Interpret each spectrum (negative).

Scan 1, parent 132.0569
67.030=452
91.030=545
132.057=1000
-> Peaks explained: 91.030 C5H3N2-, 67.030 C3H3N2-. Likely formula C7H7N3 ([M-H]-, ion C7H6N3-). tR 71 s. Collision energy 77.
Possible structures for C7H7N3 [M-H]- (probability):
1-(1H-pyrrol-2-yl)imidazole, c1c[nH]c(-n2ccnc2)c1: 0.05
imidazo[1,2-a]pyridin-5-amine, Nc1cccc2nccn12: 0.05
3-(cyanomethyl)pentanedinitrile, N#CCC(CC#N)CC#N: 0.05
2-(1H-pyrrol-2-yl)-1H-imidazole, c1c[nH]c(-c2ncc[nH]2)c1: 0.05
1-(1H-pyrrol-3-yl)imidazole, c1cn(-c2cc[nH]c2)cn1: 0.04
something else: 0.76

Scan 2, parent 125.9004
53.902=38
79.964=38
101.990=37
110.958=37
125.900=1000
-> Likely inorganic or metal-containing ion. tR 400 s. Collision energy 77.

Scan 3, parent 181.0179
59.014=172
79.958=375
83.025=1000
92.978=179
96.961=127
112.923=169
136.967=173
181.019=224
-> No formula scored well. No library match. The spectrum may be mixed. tR 110 s. Collision energy 77.

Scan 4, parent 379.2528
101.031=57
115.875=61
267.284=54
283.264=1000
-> Likely formula C17H36O3S ([M+CH3COO]-, ion C19H39O5S-). Another ion of the same compound would help confirm this. tR 46 s. Collision energy 77.

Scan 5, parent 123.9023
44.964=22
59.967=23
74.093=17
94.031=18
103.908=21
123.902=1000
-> Likely inorganic or metal-containing ion. tR 583 s. Collision energy 77.

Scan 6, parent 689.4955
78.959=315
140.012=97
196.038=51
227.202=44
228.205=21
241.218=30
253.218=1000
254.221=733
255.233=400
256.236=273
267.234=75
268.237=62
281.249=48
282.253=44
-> [M-H]- of PE 32:1, C37H72NO8P. The selected precursor is its M+1 isotope peak. tR 96 s. Collision energy 77.

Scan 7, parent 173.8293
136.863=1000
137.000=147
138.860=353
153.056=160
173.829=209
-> Likely inorganic or metal-containing ion. tR 208 s. Collision energy 77.

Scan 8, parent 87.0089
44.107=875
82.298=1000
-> The ion is C3H3O3-. This scan alone may not settle the call. Much of the strong signal is not assigned to this ion. tR 522 s. Collision energy 77.

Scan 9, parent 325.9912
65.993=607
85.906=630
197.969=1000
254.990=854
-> Likely inorganic or metal-containing ion. This scan alone may not settle the call. tR 678 s. Collision energy 77.

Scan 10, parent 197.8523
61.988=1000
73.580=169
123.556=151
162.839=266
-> Likely inorganic or metal-containing ion. tR 523 s. Collision energy 77.

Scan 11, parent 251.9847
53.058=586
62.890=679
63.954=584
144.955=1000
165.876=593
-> Likely inorganic or metal-containing ion. tR 699 s. Collision energy 77.

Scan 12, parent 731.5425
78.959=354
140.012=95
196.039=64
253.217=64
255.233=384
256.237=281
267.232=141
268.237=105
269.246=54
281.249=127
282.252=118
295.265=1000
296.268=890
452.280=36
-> [M-H]- of PE 35:1, C40H78NO8P. The selected precursor is its M+1 isotope peak. tR 97 s. Collision energy 77.

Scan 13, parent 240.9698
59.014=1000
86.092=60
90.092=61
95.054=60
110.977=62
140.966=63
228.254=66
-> No formula scored well. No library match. The spectrum may be mixed. tR 486 s. Collision energy 77.

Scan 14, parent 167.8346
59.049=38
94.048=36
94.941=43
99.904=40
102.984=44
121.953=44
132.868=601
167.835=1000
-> Likely inorganic or metal-containing ion. tR 442 s. Collision energy 77.

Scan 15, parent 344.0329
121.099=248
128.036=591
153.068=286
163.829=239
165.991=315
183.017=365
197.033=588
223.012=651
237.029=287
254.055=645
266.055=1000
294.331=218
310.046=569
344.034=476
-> Mass differences fit H2S to 310.046. Candidate ion formulas, none certain: C8H15N3O8PS- (score 0.10, explains 83%). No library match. tR 676 s. Collision energy 77.

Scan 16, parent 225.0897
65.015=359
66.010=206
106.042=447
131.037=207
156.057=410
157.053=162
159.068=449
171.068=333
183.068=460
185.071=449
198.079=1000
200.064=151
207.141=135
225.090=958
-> Mass differences fit HCN to 198.079. Fragment formulas: 198.079 C10H8N5-, 183.068 C10H7N4-, 159.068 C8H7N4-, 106.042 C5H4N3-. Tentative composition C11H9N6-. tR 91 s. Collision energy 77.

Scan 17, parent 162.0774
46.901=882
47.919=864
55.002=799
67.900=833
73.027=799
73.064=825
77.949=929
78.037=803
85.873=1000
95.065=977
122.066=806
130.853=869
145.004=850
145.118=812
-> Tentative composition C6H12NO4-. Much of the strong signal is not assigned to this ion. tR 362 s. Collision energy 77.

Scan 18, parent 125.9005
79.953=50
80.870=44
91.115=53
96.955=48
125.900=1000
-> Likely inorganic or metal-containing ion. tR 674 s. Collision energy 77.

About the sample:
Source: Escherichia coli
Mass spectrometer: Thermo Orbitrap Exploris 240
Sample metadata: material: bacterial cell pellet; time: 4 h; treatment: untreated growth control; strain: clinical isolate
Project: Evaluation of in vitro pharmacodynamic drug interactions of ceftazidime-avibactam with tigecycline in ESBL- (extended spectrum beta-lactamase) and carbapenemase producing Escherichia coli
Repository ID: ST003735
